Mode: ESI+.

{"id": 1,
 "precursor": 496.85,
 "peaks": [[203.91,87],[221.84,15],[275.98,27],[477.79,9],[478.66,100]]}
Reads as inorganic or metal-containing ion. Confidence 0.65. tR 103 s.

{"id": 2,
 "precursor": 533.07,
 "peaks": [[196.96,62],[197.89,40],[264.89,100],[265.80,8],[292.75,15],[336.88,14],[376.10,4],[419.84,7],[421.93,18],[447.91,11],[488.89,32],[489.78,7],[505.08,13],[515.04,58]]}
Reads as inorganic or metal-containing ion. Confidence 0.65. tR 892 s.

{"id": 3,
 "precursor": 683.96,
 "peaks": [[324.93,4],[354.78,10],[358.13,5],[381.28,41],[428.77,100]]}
Reads as inorganic or metal-containing ion. Confidence 0.65. tR 1129 s.

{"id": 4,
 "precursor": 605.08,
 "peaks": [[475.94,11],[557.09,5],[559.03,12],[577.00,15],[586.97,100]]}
Reads as inorganic or metal-containing ion. Confidence 0.65. tR 672 s.

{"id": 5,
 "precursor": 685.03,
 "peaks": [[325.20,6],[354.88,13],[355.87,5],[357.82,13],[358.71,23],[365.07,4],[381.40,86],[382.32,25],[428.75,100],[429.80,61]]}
Reads as inorganic or metal-containing ion. Confidence 0.65. tR 1118 s.

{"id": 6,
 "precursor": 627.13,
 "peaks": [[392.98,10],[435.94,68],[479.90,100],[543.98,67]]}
Reads as inorganic or metal-containing ion. Confidence 0.65. tR 632 s.

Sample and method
Organism or sample type: Microcystis aeruginosa
MS platform: LCQ Classic
Data set: Microcystis aeruginosa
